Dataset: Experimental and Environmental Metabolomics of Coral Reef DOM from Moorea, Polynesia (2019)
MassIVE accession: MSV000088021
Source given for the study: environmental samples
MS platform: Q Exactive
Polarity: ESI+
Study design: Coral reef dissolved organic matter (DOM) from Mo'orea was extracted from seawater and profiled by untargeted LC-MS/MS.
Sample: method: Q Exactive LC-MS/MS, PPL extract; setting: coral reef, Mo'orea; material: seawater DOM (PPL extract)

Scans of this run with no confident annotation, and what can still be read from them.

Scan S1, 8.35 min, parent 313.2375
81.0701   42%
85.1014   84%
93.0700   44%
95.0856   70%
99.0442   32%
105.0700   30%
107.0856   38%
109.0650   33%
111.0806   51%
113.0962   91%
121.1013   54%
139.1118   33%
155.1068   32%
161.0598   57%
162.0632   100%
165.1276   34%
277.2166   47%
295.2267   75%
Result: Ion formula C18H33O4+; adduct and structure open. Confidence 0.97.
Fragment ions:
295.2267: C18H31O3+
277.2166: C18H29O2+
165.1276: C11H17O+
155.1068: C9H15O2+
139.1118: C9H15O+
113.0962: C7H13O+
111.0806: C7H11O+
109.0650: C7H9O+
107.0856: C8H11+
105.0700: C8H9+
99.0442: C5H7O2+
95.0856: C7H11+
93.0700: C7H9+
85.1014: C6H13+
81.0701: C6H9+

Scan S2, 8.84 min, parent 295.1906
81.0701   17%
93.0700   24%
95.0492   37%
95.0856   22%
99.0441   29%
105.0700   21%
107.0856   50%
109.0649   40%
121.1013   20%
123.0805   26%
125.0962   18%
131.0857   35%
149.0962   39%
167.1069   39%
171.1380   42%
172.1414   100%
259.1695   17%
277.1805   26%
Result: C17H27O4+; most likely C17H26O4 as [M+H]+. No structure assigned. A better scan would help confirm this. Confidence 0.85.
Fragment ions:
277.1805: C17H25O3+
259.1695: C17H23O2+
171.1380: C10H19O2+
167.1069: C10H15O2+
131.0857: C10H11+
125.0962: C8H13O+
109.0649: C7H9O+
107.0856: C8H11+
105.0700: C8H9+
99.0441: C5H7O2+
95.0856: C7H11+
95.0492: C6H7O+
93.0700: C7H9+
81.0701: C6H9+

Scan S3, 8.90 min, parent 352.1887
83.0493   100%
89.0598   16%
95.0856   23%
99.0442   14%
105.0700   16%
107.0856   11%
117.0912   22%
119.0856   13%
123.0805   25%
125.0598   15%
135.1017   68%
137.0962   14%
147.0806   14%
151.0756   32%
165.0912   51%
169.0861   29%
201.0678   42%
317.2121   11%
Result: By mass alone: 169.0861 C9H13O3+, 165.0912 C10H13O2+, 151.0756 C9H11O2+, 137.0962 C9H13O+, 135.1017 C6H15O3+, 125.0598 C7H9O2+, 119.0856 C9H11+, 117.0912 C6H13O2+, 107.0856 C8H11+, 105.0700 C8H9+, 99.0442 C5H7O2+, 95.0856 C7H11+, 89.0598 C4H9O2+, 83.0493 C5H7O+. Possible markers: 89.0598 (polyethylene glycol unit). No formula scored well. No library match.

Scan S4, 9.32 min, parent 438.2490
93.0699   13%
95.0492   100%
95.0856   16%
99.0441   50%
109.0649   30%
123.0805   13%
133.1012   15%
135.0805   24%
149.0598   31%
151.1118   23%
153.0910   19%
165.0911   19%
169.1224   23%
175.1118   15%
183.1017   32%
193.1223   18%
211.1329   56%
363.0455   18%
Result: C23H36NO7+; most likely C23H32O7 as [M+NH4]+. No structure assigned. Confidence 0.89.
Fragment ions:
211.1329: C12H19O3+
193.1223: C12H17O2+
183.1017: C10H15O3+
175.1118: C12H15O+
169.1224: C10H17O2+
165.0911: C10H13O2+
153.0910: C9H13O2+
151.1118: C10H15O+
149.0598: C9H9O2+
109.0649: C7H9O+
99.0441: C5H7O2+
95.0856: C7H11+
95.0492: C6H7O+
93.0699: C7H9+

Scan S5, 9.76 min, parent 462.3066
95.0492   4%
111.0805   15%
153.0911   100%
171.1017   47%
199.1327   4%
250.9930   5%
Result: Ion formula probably C23H44NO8+. Confidence 0.53.
Fragment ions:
171.1017: C9H15O3+
153.0911: C9H13O2+
111.0805: C7H11O+

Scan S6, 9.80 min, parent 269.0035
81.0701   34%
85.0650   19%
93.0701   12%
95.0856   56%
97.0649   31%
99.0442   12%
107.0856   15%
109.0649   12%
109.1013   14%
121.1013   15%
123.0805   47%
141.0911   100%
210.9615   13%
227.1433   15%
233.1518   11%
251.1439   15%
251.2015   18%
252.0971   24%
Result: No formula scored well. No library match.

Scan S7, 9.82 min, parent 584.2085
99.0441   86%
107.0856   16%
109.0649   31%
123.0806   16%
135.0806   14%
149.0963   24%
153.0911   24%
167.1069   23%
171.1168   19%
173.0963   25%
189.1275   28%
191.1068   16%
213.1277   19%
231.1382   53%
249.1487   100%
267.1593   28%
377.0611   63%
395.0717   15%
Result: By mass alone: 171.1168 C13H15+, 167.1069 C10H15O2+, 153.0911 C9H13O2+, 109.0649 C7H9O+, 107.0856 C8H11+, 99.0441 C5H7O2+. Tentative formulas, best first: C37H30NO6+, score 0.10. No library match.

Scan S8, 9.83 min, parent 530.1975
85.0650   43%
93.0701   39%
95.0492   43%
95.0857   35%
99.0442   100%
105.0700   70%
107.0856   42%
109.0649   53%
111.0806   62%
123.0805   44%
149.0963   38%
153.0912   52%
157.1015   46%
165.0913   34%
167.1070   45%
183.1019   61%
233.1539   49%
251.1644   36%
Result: By mass alone: 167.1070 C10H15O2+, 165.0913 C10H13O2+, 157.1015 C12H13+, 153.0912 C9H13O2+, 111.0806 C7H11O+, 109.0649 C7H9O+, 107.0856 C8H11+, 105.0700 C8H9+, 99.0442 C5H7O2+, 95.0857 C7H11+, 95.0492 C6H7O+, 93.0701 C7H9+, 85.0650 C5H9O+. Tentative formulas, best first: C34H28NO5+, score 0.18. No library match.

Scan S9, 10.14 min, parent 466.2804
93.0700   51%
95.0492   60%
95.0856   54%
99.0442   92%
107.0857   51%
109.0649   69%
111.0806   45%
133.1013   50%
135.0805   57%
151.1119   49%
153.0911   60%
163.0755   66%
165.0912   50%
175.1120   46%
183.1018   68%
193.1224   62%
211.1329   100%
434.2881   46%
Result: Ion formula probably C25H40NO7+. Confidence 0.57.
Fragment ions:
211.1329: C12H19O3+
193.1224: C12H17O2+
183.1018: C10H15O3+
175.1120: C12H15O+
165.0912: C10H13O2+
163.0755: C10H11O2+
153.0911: C9H13O2+
151.1119: C10H15O+
111.0806: C7H11O+
109.0649: C7H9O+
107.0857: C8H11+
99.0442: C5H7O2+
95.0856: C7H11+
95.0492: C6H7O+
93.0700: C7H9+

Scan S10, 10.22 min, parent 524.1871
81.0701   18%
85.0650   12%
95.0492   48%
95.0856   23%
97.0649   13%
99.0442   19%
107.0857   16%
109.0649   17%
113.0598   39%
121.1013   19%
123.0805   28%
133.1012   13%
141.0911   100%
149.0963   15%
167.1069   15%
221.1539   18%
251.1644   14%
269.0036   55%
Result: By mass alone: 167.1069 C10H15O2+, 141.0911 C8H13O2+, 113.0598 C6H9O2+, 109.0649 C7H9O+, 107.0857 C8H11+, 99.0442 C5H7O2+, 97.0649 C6H9O+, 95.0856 C7H11+, 95.0492 C6H7O+, 85.0650 C5H9O+, 81.0701 C6H9+. Tentative formulas, best first: C29H32Cl2N3O2+, score 0.11. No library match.

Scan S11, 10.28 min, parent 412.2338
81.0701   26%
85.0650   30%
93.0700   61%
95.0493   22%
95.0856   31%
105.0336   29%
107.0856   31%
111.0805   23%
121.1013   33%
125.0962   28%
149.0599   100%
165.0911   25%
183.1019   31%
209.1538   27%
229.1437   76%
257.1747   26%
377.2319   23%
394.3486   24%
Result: Ion formula probably C21H34NO7+. A better scan would help confirm this. Confidence 0.70.
Fragment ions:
257.1747: C14H25O4+
229.1437: C12H21O4+
209.1538: C13H21O2+
183.1019: C10H15O3+
165.0911: C10H13O2+
149.0599: C9H9O2+
125.0962: C8H13O+
111.0805: C7H11O+
107.0856: C8H11+
105.0336: C7H5O+
95.0856: C7H11+
95.0493: C6H7O+
93.0700: C7H9+
85.0650: C5H9O+
81.0701: C6H9+

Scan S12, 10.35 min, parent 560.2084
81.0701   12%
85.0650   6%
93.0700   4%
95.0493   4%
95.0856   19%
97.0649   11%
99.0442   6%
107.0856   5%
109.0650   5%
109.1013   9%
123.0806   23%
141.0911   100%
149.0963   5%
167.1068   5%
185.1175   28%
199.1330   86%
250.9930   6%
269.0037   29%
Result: By mass alone: 141.0911 C8H13O2+, 109.1013 C8H13+, 99.0442 C5H7O2+, 97.0649 C6H9O+, 95.0856 C7H11+, 85.0650 C5H9O+, 81.0701 C6H9+. Tentative formulas, best first: C23H34N3O13+, score 0.18. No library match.

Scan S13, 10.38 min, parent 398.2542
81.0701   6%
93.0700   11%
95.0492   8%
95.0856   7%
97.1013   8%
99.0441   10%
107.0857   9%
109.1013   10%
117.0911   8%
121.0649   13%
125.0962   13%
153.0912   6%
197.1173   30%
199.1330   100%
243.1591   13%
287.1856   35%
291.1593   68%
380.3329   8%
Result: C21H36NO6+; most likely C21H32O6 as [M+NH4]+. No structure assigned. Confidence 0.83.
Fragment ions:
287.1856: C15H27O5+
243.1591: C13H23O4+
199.1330: C11H19O3+
197.1173: C11H17O3+
153.0912: C9H13O2+
125.0962: C8H13O+
121.0649: C8H9O+
117.0911: C6H13O2+
109.1013: C8H13+
107.0857: C8H11+
99.0441: C5H7O2+
97.1013: C7H13+
95.0856: C7H11+
95.0492: C6H7O+
93.0700: C7H9+
81.0701: C6H9+

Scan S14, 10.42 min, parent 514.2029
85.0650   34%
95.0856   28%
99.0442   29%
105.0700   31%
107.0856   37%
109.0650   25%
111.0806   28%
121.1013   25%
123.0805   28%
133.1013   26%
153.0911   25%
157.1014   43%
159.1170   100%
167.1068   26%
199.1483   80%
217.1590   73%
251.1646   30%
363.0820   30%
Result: By mass alone: 167.1068 C10H15O2+, 159.1170 C12H15+, 157.1014 C12H13+, 153.0911 C9H13O2+, 111.0806 C7H11O+, 109.0650 C7H9O+, 107.0856 C8H11+, 105.0700 C8H9+, 99.0442 C5H7O2+, 95.0856 C7H11+, 85.0650 C5H9O+. Tentative formulas, best first: C22H32N3O11+, score 0.45. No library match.

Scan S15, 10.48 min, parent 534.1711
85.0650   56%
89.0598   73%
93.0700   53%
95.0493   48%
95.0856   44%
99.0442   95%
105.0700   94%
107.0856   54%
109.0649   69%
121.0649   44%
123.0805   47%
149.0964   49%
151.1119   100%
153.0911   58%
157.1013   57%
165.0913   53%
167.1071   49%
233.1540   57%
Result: By mass alone: 167.1071 C10H15O2+, 165.0913 C10H13O2+, 157.1013 C12H13+, 153.0911 C9H13O2+, 151.1119 C10H15O+, 121.0649 C8H9O+, 109.0649 C7H9O+, 107.0856 C8H11+, 105.0700 C8H9+, 99.0442 C5H7O2+, 95.0856 C7H11+, 95.0493 C6H7O+, 93.0700 C7H9+, 89.0598 C4H9O2+, 85.0650 C5H9O+. Possible markers: 89.0598 (polyethylene glycol unit). No formula scored well. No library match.

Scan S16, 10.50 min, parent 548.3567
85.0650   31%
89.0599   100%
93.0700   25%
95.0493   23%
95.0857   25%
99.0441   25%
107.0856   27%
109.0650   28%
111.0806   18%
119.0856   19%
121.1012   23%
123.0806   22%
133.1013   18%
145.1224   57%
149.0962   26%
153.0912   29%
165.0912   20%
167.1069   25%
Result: Ion formula probably C31H50NO7+. Another ion of the same compound would help confirm this. Confidence 0.87.
Fragment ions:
167.1069: C10H15O2+
165.0912: C10H13O2+
153.0912: C9H13O2+
145.1224: C8H17O2+
119.0856: C9H11+
111.0806: C7H11O+
109.0650: C7H9O+
107.0856: C8H11+
99.0441: C5H7O2+
95.0857: C7H11+
95.0493: C6H7O+
93.0700: C7H9+
85.0650: C5H9O+

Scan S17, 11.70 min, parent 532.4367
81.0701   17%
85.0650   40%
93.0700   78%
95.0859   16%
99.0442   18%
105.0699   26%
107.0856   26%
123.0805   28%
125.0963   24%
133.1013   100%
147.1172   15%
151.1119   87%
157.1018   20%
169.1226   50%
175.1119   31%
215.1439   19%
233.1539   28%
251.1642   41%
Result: C33H58NO4+; most likely C33H54O4 as [M+NH4]+. No structure assigned. Confidence 0.90.
Fragment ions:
251.1642: C15H23O3+
233.1539: C15H21O2+
215.1439: C15H19O+
175.1119: C12H15O+
169.1226: C10H17O2+
157.1018: C12H13+
151.1119: C10H15O+
147.1172: C11H15+
125.0963: C8H13O+
107.0856: C8H11+
105.0699: C8H9+
99.0442: C5H7O2+
95.0859: C7H11+
93.0700: C7H9+
85.0650: C5H9O+
81.0701: C6H9+
